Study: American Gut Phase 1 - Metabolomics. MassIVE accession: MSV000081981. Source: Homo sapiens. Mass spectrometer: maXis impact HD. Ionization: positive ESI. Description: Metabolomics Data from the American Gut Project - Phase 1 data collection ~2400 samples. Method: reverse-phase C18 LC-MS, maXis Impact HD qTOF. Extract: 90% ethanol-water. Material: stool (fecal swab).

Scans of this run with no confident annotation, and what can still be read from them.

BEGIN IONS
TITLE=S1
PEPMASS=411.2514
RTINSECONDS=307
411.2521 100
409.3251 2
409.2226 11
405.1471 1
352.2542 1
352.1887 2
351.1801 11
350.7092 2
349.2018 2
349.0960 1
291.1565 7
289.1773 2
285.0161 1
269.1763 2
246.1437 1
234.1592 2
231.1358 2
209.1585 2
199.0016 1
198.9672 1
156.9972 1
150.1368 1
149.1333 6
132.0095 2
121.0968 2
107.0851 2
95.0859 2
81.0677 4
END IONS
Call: Ion formula probably C24H36NaO4+. A better scan would help confirm this.

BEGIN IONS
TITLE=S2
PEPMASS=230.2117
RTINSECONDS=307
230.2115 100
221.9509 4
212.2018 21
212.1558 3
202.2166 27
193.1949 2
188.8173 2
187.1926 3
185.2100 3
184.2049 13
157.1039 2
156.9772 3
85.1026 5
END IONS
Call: C13H28NO2+; most likely C13H27NO2 as [M+H]+. No structure assigned. (p = 0.83).
Peak assignments: 184.2049: C12H26N+ (CH2O2 lost); 202.2166: C12H28NO+ (CO lost); 212.2018: C13H26NO+ (H2O lost); 230.2115: C13H28NO2+ precursor

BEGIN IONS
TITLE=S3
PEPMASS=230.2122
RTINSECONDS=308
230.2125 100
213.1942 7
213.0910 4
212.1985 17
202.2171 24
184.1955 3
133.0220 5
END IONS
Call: Composition C13H28NO2+; not identified further. A better scan would help confirm this.

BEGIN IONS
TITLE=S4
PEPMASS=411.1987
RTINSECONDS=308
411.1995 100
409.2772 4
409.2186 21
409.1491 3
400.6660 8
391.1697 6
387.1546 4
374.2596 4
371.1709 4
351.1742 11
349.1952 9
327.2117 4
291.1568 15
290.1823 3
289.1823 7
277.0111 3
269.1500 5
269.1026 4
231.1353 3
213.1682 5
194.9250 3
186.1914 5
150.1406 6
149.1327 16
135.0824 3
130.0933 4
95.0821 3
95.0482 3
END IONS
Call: Ion formula probably C19H32NaO8+.

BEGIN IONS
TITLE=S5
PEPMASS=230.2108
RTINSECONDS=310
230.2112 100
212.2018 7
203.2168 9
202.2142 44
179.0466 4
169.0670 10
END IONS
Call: Ion formula probably C13H28NO2+.

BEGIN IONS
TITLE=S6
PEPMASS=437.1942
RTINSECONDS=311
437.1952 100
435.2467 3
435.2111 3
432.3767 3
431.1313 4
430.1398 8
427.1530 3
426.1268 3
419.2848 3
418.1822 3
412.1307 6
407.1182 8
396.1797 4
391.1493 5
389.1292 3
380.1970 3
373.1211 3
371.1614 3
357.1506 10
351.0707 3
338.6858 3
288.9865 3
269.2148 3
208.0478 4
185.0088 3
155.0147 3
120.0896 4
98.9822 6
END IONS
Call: Ion formula probably C24H30NaO6+. A better scan would help confirm this.

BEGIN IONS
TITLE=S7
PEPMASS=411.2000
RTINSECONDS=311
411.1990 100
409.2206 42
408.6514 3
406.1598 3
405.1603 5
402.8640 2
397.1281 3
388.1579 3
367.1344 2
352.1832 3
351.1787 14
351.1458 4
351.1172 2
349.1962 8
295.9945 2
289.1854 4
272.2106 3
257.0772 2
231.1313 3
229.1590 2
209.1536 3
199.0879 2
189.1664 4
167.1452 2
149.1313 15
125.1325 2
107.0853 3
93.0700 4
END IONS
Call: C19H32NaO8+; most likely C19H32O8 as [M+Na]+. No structure assigned.

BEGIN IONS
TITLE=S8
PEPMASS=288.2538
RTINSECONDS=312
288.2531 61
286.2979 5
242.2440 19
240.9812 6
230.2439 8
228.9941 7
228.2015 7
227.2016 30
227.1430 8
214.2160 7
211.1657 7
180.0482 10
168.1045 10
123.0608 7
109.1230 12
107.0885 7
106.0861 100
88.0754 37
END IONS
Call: Tentatively Lauryl diethanolamide, CCCCCCCCCCCC(=O)N(CCO)CCO or a related isomer (C16H33NO3, [M+H]+). A better scan would help confirm this. (p = 0.59).
Candidates for C16H33NO3 [M+H]+, with the chance of each: Lauryl diethanolamide, CCCCCCCCCCCC(=O)N(CCO)CCO (0.39); none of these (0.61)
Peak assignments: 88.0754: C4H10NO+; 106.0861: C4H12NO2+; 214.2160: C13H28NO+ (C3H6O2 lost); 288.2531: C16H34NO3+ precursor

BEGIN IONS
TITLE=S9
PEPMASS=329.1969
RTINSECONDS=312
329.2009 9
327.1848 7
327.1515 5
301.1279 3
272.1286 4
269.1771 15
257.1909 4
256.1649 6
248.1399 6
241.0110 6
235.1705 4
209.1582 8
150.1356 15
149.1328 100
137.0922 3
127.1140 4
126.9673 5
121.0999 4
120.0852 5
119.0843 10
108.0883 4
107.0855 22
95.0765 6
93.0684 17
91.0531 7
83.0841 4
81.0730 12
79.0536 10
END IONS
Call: C17H29O6+; most likely C17H28O6 as [M+H]+. No structure assigned. A better scan would help confirm this. (p = 0.88).
Peak assignments: 79.0536: C6H7+; 91.0531: C7H7+; 107.0855: C8H11+; 119.0843: C9H11+; 149.1328: C11H17+

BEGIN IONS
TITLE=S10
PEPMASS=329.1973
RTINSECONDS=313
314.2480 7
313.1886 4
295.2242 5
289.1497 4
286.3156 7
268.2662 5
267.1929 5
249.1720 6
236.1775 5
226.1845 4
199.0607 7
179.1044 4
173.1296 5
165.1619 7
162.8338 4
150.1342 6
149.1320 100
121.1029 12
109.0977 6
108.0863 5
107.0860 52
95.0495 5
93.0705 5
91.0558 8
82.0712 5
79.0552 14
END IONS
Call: Composition C17H29O6+; not identified further. A better scan would help confirm this. (p = 0.91).
Peak assignments: 93.0705: C7H9+; 95.0495: C6H7O+; 107.0860: C8H11+; 149.1320: C11H17+; 199.0607: C9H11O5+

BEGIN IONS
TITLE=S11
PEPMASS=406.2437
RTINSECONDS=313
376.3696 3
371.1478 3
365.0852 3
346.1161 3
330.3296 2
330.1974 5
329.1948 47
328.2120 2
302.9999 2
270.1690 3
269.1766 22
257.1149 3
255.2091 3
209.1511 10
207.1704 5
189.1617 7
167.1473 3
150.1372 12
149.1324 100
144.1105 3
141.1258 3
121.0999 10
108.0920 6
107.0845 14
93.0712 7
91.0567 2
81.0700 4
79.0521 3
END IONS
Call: Ion formula probably C19H36NO8+. A better scan would help confirm this. (p = 0.83).
Peak assignments: 107.0845: C8H11+; 149.1324: C11H17+; 269.1766: C18H23NO+•; 329.1948: C17H29O6+ (C2H7NO2 lost)

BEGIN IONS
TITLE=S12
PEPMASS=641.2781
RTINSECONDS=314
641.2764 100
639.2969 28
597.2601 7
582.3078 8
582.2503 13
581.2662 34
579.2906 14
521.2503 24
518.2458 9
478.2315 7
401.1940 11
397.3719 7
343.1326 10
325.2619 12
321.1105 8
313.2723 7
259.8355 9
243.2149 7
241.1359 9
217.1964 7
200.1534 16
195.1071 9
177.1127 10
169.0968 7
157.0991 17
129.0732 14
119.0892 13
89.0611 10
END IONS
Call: Ion formula probably C29H46NaO14+. A better scan would help confirm this.

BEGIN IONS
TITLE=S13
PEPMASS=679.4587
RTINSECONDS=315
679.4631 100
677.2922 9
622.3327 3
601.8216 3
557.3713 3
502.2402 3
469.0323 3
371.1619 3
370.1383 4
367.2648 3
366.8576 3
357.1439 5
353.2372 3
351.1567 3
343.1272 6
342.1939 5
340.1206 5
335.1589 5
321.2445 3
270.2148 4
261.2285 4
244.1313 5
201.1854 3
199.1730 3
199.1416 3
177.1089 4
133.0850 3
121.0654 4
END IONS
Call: Ion formula probably C33H68NaO12+. This ion alone may not settle the call.

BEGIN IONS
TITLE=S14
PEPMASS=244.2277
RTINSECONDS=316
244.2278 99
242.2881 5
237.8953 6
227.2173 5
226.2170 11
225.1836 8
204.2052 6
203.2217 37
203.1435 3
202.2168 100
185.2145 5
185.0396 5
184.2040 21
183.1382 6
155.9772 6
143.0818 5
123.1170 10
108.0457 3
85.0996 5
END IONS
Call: C14H30NO2+; most likely C14H29NO2 as [M+H]+. No structure assigned. A better scan would help confirm this. (p = 0.80).
Peak assignments: 123.1170: C9H15+; 202.2168: C12H28NO+ (C2H2O lost); 226.2170: C14H28NO+ (H2O lost); 244.2278: C14H30NO2+ precursor

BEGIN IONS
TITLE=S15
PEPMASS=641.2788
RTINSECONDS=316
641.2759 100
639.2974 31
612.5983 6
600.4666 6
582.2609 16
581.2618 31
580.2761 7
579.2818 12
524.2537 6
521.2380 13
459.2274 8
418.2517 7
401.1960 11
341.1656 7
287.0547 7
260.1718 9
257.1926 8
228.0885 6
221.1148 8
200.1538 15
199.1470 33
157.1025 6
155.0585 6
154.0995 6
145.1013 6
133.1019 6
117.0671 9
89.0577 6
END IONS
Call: Ion formula probably C29H46NaO14+. A better scan would help confirm this.
